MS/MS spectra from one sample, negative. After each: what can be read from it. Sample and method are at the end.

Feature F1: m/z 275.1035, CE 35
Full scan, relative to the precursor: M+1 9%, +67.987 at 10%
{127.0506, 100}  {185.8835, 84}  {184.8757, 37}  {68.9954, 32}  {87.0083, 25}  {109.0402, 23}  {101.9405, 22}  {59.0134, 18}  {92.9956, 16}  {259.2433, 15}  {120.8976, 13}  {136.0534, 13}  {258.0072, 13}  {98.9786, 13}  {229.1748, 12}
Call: No annotation. It comes off at 408 s.

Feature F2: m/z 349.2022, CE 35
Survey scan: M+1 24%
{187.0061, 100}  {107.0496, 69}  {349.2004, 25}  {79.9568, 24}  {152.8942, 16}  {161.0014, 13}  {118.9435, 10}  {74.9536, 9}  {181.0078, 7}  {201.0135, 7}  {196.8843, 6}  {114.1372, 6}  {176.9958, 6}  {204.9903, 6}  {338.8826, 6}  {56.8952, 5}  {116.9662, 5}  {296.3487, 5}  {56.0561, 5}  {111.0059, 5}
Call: Ion formula probably C20H29O5-. Much of the strong signal is not assigned to this ion. It comes off at 441 s.

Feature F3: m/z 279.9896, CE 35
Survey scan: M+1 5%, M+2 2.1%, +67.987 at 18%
{79.9569, 100}  {80.9647, 62} [HO3S-]  {212.0012, 47} [C8H6NO4S- loss of CHNaO2]  {132.0448, 26} [C8H6NO-]  {92.0502, 4}  {96.0049, 2}  {221.9407, 2}
Call: Likely Indoxyl sulfate, O=S(=O)(O)Oc1c[nH]c2ccccc12 (C8H7NO4S, [M-H+HCOONa]-). Class: Organic sulfuric acids and derivatives. Another ion of the same compound would help confirm this. Estimated probability 0.79. It comes off at 399 s.

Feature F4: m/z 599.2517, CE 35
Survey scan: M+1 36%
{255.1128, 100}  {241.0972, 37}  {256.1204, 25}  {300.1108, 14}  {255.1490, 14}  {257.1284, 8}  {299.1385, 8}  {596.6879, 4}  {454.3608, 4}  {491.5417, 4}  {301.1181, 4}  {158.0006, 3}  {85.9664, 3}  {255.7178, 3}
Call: Candidate ion formulas, none certain: C20H43N2O18- 0.18; C33H35N4O7- 0.12. It comes off at 419 s.

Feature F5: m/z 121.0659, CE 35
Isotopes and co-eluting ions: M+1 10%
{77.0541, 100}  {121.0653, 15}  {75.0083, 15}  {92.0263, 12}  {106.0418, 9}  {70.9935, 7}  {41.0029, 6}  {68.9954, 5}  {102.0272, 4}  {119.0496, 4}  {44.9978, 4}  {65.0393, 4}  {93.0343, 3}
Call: Ion formula probably C8H9O-. The call may need more than this one scan. Much of the strong signal is not assigned to this ion. It comes off at 416 s.

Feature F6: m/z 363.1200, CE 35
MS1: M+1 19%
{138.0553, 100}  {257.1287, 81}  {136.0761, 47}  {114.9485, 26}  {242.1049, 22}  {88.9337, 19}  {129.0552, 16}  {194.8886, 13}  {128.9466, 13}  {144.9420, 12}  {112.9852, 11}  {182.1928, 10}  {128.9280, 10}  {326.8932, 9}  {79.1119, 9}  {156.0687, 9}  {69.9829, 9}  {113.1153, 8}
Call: Candidate ion formulas, none certain: C17H19N2O7- 0.90. Top candidate: [M-H]- of C17H20N2O7. Assuming C17H19N2O7-: fragments: 257.1287 C15H17N2O2-, 138.0553 C7H8NO2-, 136.0761 C8H10NO-, 129.0552 C6H9O3-. It comes off at 383 s.

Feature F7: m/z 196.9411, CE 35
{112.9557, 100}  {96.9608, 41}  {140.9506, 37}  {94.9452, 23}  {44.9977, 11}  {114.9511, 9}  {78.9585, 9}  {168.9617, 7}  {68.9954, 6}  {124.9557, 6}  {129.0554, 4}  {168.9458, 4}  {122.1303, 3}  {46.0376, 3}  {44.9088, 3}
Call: Reads as inorganic or metal-containing ion. Estimated probability 0.80. It comes off at 407 s.

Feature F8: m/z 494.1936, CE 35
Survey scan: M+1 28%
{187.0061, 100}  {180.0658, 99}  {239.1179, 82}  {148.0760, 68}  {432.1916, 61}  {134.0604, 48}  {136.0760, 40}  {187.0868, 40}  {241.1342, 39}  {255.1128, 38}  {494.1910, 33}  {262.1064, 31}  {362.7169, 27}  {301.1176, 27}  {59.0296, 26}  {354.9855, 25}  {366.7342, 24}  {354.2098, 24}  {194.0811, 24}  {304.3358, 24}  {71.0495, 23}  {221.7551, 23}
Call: No annotation. It comes off at 440 s.

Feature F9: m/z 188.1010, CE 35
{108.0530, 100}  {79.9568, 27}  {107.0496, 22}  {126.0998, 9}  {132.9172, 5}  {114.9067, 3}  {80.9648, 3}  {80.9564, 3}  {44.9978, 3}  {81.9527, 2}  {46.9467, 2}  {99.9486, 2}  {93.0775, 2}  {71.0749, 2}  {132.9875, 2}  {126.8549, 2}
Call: Ion formula C9H15O4-; adduct and structure open. What was isolated is the M+1 isotope of that ion. The spectrum may be mixed. It comes off at 439 s.

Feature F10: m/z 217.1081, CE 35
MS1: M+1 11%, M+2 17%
{127.8695, 100}  {155.1069, 58} [C9H15O2- loss of CH2O3]  {217.1071, 51} [C10H17O5- (precursor)]  {111.0809, 46} [C7H11O-]  {171.1018, 43} [C9H15O3- loss of CH2O2]  {68.9953, 35}  {153.0915, 33} [C9H13O2- loss of CH2O2 + H2O]  {87.0083, 24} [C3H3O3-]  {128.8775, 23}  {44.9978, 20} [CHO2-]  {91.0217, 17}  {91.9116, 16}  {128.9956, 16}  {73.0292, 14} [C3H5O2-]  {57.0342, 14} [C3H5O-]  {83.0501, 13} [C5H7O-]  {68.9586, 11}  {59.0134, 11} [C2H3O2-]  {44.0372, 10}  {52.9362, 10}  {45.0252, 9}  {42.9305, 8}
Call: Ion formula C10H17O5-; adduct and structure open. Estimated probability 0.99. It comes off at 422 s.

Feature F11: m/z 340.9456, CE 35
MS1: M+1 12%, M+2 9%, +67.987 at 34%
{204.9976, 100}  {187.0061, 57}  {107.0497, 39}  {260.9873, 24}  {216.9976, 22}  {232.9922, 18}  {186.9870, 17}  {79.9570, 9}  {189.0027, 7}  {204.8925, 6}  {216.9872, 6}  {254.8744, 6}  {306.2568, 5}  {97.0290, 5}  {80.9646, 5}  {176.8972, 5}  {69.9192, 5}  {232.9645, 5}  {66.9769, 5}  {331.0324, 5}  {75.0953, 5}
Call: Losses from the precursor: SO3 to 260.9873. It comes off at 442 s.

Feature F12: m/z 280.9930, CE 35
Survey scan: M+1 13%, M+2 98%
{78.9184, 100} [Br-]  {193.9608, 25} [C8H5BrN- loss of C3H5NO2]  {113.0202, 22}  {237.9779, 14}  {137.0038, 14}
Call: Ion C11H10BrN2O2-, likely [M-H]- of C11H11BrN2O2; structure open. Estimated probability 0.71. It comes off at 404 s.
Ranked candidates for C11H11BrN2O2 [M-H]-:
- 5-Bromo-tryptophan, NC(Cc1c[nH]c2ccc(Br)cc12)C(=O)O 0.48
- 2-amino-3-(6-bromo-1H-indol-3-yl)propanoic acid, NC(Cc1c[nH]c2cc(Br)ccc12)C(=O)O 0.05
- not listed 0.47

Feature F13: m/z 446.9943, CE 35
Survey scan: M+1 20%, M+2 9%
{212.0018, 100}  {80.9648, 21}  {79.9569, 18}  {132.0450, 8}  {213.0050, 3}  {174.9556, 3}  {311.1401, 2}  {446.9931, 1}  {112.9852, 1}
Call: Reads as inorganic or metal-containing ion. This scan alone may not settle the call. Estimated probability 0.78. It comes off at 400 s.

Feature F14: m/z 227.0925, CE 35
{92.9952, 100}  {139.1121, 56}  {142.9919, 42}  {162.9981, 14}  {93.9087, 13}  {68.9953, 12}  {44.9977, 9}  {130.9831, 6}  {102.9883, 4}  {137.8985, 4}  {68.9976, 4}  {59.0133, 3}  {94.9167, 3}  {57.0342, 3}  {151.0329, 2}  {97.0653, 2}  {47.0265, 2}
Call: Ion C11H15O5-, likely [M-H]- of C11H16O5; structure open. Much of the strong signal is not assigned to this ion. The spectrum may be mixed. It comes off at 446 s.

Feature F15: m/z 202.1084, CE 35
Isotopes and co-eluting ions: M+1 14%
{43.0185, 100} [C2H3O-]  {202.1082, 77} [C9H16NO4- (precursor)]  {130.0866, 72} [C6H12NO2- loss of C3H4O2]  {116.9283, 61}  {198.9833, 43}  {44.9977, 36} [CHO2-]  {41.0029, 34} [C2HO-]
Call: Ion formula probably C9H16NO4-. Estimated probability 0.88. It comes off at 417 s.

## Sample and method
Organism: Homo sapiens
Acquired on: Thermo Orbitrap Fusion Lumos Tribrid
Preparation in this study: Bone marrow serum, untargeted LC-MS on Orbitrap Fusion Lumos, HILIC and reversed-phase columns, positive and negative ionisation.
Time: day 28 after CAR T infusion
Treatment: CD19 CAR T cell therapy
Method: reversed-phase negative
Clinical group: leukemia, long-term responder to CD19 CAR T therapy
Material: bone marrow serum
Data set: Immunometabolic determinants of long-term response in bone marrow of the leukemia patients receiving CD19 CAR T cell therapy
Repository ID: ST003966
